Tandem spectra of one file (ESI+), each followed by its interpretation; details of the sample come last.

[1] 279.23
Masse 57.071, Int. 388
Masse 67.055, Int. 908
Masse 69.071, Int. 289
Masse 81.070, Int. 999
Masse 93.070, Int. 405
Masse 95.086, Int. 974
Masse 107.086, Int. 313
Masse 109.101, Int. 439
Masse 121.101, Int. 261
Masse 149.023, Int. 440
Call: Low-mass fragments fit 69.071 C5H9+, 67.055 C5H7+, 57.071 C4H9+. Eluted at 303 s.

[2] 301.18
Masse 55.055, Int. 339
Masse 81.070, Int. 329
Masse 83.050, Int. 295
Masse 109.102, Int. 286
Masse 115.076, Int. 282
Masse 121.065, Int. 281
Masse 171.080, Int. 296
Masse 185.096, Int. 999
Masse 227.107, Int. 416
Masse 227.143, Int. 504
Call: Low-mass fragments fit 115.076 C6H11O2+, 109.102 C8H13+, 83.050 C5H7O+, 81.070 C6H9+, 55.055 C4H7+. Eluted at 304 s.

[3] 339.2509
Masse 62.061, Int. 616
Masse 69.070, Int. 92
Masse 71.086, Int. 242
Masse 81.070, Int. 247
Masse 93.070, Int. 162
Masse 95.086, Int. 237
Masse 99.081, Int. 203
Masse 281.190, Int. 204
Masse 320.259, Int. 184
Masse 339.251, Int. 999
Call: Low-mass fragments fit 99.081 C6H11O+, 95.086 C7H11+, 93.070 C7H9+, 81.070 C6H9+, 71.086 C5H11+, 69.070 C5H9+, 62.061 C2H8NO+. Eluted at 304 s.

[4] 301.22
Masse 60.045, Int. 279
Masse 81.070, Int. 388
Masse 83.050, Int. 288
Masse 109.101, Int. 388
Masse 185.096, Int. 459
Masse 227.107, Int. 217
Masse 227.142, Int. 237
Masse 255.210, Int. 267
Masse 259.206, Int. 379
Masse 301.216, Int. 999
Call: Low-mass fragments fit 109.101 C8H13+, 83.050 C5H7O+, 81.070 C6H9+, 60.045 C2H6NO+. Eluted at 305 s.

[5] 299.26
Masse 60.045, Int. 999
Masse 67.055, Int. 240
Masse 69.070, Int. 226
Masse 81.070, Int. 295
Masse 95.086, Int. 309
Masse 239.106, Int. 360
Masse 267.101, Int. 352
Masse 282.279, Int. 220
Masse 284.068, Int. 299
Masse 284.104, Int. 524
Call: Low-mass fragments fit 95.086 C7H11+, 81.070 C6H9+, 69.070 C5H9+, 67.055 C5H7+, 60.045 C2H6NO+. Eluted at 305 s.

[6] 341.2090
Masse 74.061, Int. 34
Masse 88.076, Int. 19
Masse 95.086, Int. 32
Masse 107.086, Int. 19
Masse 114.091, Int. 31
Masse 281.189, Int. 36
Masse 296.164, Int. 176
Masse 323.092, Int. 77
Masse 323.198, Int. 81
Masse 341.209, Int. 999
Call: Low-mass fragments fit 107.086 C8H11+, 95.086 C7H11+, 88.076 C4H10NO+, 74.061 C3H8NO+. Eluted at 305 s.

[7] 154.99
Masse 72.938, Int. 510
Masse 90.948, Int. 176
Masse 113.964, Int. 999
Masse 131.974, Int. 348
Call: Likely inorganic or metal-containing ion. Eluted at 306 s.

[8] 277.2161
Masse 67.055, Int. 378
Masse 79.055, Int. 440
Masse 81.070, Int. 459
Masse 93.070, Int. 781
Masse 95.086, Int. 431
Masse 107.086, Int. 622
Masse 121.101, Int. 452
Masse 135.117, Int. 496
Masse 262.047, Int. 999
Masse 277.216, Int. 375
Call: Low-mass fragments fit 135.117 C10H15+, 107.086 C8H11+, 95.086 C7H11+, 93.070 C7H9+, 81.070 C6H9+, 79.055 C6H7+, 67.055 C5H7+. Eluted at 307 s.

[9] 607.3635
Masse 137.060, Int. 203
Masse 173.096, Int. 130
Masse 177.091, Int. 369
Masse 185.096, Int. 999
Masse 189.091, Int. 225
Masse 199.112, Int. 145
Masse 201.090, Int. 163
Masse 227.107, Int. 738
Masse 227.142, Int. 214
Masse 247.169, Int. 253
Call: Unknown. Eluted at 309 s.

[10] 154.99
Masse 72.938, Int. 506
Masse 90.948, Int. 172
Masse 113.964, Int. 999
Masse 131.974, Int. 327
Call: Likely inorganic or metal-containing ion. Eluted at 309 s.

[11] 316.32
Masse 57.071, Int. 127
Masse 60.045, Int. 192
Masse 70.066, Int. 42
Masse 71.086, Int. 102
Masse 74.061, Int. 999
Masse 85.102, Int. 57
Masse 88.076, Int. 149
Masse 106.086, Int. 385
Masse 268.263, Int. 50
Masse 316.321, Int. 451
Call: Low-mass fragments fit 106.086 C4H12NO2+, 88.076 C4H10NO+, 85.102 C6H13+, 74.061 C3H8NO+, 71.086 C5H11+, 60.045 C2H6NO+, 57.071 C4H9+. Eluted at 309 s.

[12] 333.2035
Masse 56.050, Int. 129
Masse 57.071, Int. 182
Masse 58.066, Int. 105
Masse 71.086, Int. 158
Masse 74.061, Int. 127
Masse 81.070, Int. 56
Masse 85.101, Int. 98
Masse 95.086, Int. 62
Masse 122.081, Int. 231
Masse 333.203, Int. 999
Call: Low-mass fragments fit 122.081 C4H12NO3+, 95.086 C7H11+, 85.101 C6H13+, 81.070 C6H9+, 74.061 C3H8NO+, 71.086 C5H11+, 58.066 C3H8N+, 57.071 C4H9+, 56.050 C3H6N+. Eluted at 310 s.

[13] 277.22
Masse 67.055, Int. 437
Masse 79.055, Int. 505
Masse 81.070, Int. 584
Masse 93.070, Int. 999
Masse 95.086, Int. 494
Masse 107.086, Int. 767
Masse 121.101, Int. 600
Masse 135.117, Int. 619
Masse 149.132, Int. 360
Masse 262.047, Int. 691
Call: Low-mass fragments fit 67.055 C5H7+. Eluted at 310 s.

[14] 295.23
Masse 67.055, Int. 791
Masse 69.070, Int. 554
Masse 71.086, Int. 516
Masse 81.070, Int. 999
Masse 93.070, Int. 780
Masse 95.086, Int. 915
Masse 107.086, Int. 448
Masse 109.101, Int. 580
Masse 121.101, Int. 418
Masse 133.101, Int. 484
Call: Low-mass fragments fit 95.086 C7H11+, 93.070 C7H9+, 81.070 C6H9+, 71.086 C5H11+, 69.070 C5H9+, 67.055 C5H7+. Eluted at 310 s.

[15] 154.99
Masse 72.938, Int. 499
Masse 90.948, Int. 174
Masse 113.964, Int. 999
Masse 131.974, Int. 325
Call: Likely inorganic or metal-containing ion. Eluted at 312 s.

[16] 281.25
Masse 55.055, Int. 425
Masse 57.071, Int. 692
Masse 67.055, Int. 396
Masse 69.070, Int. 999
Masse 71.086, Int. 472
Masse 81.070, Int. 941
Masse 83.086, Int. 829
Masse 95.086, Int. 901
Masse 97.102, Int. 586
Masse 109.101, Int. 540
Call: Low-mass fragments fit 81.070 C6H9+, 71.086 C5H11+, 69.070 C5H9+, 67.055 C5H7+, 57.071 C4H9+, 55.055 C4H7+. Eluted at 313 s.

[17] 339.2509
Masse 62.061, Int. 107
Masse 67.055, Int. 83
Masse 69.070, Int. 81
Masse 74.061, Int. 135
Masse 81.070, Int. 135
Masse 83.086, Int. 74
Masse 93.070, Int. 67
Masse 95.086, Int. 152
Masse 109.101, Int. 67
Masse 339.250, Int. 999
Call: Low-mass fragments fit 109.101 C8H13+, 95.086 C7H11+, 93.070 C7H9+, 83.086 C6H11+, 81.070 C6H9+, 74.061 C3H8NO+, 69.070 C5H9+, 67.055 C5H7+, 62.061 C2H8NO+. Eluted at 314 s.

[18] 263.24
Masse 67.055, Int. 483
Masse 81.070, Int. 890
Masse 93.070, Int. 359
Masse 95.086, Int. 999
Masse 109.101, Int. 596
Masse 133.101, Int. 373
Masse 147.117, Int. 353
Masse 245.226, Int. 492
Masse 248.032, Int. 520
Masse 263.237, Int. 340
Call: No confident match or formula. Eluted at 314 s.

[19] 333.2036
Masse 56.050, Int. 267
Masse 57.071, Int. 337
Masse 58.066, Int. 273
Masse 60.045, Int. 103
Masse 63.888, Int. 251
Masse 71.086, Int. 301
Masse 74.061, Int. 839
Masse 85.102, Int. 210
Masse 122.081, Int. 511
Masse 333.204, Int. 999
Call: Low-mass fragments fit 122.081 C4H12NO3+, 85.102 C6H13+, 74.061 C3H8NO+, 71.086 C5H11+, 60.045 C2H6NO+, 58.066 C3H8N+, 57.071 C4H9+, 56.050 C3H6N+. Eluted at 315 s.

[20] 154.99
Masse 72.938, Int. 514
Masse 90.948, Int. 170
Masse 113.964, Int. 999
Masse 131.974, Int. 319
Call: Likely inorganic or metal-containing ion. Eluted at 316 s.

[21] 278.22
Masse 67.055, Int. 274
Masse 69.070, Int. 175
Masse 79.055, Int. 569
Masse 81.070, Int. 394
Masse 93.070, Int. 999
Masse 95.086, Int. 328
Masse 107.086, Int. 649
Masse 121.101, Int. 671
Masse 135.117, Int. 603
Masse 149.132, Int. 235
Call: Composition C18H29O2+; not identified further. Class: Fatty Acyls. The selected precursor is its M+1 isotope peak. Eluted at 317 s.

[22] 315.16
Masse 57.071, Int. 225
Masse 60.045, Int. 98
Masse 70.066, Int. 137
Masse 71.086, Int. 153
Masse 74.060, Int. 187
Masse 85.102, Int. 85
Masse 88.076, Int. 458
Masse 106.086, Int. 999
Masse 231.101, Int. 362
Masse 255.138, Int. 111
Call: Low-mass fragments fit 106.086 C4H12NO2+, 88.076 C4H10NO+, 85.102 C6H13+, 74.060 C3H8NO+, 71.086 C5H11+, 70.066 C4H8N+, 60.045 C2H6NO+, 57.071 C4H9+. Eluted at 318 s.

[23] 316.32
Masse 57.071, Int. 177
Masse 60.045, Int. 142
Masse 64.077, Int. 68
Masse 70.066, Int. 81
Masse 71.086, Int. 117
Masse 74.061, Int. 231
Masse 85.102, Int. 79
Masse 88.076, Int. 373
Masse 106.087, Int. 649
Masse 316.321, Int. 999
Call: Low-mass fragments fit 106.087 C4H12NO2+, 88.076 C4H10NO+, 85.102 C6H13+, 74.061 C3H8NO+, 71.086 C5H11+, 70.066 C4H8N+, 60.045 C2H6NO+, 57.071 C4H9+. Eluted at 320 s.

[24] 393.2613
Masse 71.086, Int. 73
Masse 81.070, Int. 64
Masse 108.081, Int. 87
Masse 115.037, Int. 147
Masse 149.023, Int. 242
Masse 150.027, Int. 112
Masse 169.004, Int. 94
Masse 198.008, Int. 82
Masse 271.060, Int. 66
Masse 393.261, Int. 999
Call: Low-mass fragments fit 108.081 C7H10N+, 81.070 C6H9+, 71.086 C5H11+. Eluted at 320 s.

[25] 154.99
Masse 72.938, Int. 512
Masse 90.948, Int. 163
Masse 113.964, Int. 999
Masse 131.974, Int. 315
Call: Likely inorganic or metal-containing ion. Eluted at 320 s.

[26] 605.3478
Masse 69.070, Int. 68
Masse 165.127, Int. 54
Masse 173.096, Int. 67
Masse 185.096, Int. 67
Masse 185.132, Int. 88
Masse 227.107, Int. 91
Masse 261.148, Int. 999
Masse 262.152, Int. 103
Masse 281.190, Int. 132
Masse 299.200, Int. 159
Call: Low-mass fragments fit 69.070 C5H9+. Eluted at 322 s.

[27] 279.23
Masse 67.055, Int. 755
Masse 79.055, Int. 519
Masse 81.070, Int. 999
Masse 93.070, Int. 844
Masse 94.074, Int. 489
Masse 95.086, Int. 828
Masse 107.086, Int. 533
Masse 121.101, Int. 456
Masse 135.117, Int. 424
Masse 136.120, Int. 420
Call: Low-mass fragments fit 135.117 C10H15+, 79.055 C6H7+, 67.055 C5H7+. Eluted at 323 s.

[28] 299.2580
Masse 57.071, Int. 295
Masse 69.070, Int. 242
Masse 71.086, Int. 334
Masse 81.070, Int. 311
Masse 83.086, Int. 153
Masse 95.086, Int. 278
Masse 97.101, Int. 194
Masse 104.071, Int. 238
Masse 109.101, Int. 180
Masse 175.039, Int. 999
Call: Low-mass fragments fit 109.101 C8H13+, 97.101 C7H13+, 95.086 C7H11+, 83.086 C6H11+, 81.070 C6H9+, 71.086 C5H11+, 69.070 C5H9+, 57.071 C4H9+. Eluted at 323 s.

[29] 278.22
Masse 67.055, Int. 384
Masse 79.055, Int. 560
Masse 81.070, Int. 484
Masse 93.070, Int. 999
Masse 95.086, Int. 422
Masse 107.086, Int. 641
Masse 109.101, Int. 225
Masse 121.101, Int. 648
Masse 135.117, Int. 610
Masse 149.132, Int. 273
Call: Composition C18H29O2+; not identified further. The selected precursor is its M+1 isotope peak. Eluted at 324 s.

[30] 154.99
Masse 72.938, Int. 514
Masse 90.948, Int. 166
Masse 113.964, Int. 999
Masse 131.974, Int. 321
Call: Likely inorganic or metal-containing ion. Eluted at 325 s.

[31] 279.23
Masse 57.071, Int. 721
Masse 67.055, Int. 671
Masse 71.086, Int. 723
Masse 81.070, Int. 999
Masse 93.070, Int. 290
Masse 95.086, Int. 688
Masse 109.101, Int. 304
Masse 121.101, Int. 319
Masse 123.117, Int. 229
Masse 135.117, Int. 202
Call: Low-mass fragments fit 135.117 C10H15+, 71.086 C5H11+, 67.055 C5H7+, 57.071 C4H9+. Eluted at 327 s.

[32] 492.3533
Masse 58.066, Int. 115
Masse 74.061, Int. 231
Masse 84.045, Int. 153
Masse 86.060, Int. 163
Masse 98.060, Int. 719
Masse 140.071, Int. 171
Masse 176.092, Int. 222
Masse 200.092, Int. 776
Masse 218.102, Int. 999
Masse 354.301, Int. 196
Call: Low-mass fragments fit 98.060 C5H8NO+, 86.060 C4H8NO+, 84.045 C4H6NO+, 74.061 C3H8NO+, 58.066 C3H8N+. Possible markers: 84.045 (glutamate or glutamine fragment). Eluted at 329 s.

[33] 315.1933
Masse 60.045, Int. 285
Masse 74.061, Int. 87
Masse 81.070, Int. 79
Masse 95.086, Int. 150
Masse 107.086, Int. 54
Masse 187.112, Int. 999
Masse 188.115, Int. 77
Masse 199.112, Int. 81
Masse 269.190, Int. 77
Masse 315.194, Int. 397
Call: Low-mass fragments fit 107.086 C8H11+, 95.086 C7H11+, 81.070 C6H9+, 74.061 C3H8NO+, 60.045 C2H6NO+. Eluted at 330 s.

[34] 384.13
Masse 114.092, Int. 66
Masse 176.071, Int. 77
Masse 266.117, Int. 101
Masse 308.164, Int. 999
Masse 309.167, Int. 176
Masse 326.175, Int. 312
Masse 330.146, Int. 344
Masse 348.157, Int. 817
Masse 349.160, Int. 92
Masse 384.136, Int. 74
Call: Low-mass fragments fit 114.092 C6H12NO+. Eluted at 330 s.

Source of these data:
Organism or sample type: Euphorbiaceae
MS platform: Q-Exactive Plus
Study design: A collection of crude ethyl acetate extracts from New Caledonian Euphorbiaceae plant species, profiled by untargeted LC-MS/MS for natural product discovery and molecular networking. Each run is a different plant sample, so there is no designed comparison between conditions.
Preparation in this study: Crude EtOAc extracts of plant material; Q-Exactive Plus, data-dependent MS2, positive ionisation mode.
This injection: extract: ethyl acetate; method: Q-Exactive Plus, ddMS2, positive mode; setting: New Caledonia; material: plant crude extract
Title: New Caledonian Euphorbiaceae part1
Keywords: euphorbiaceae, new-caledonia
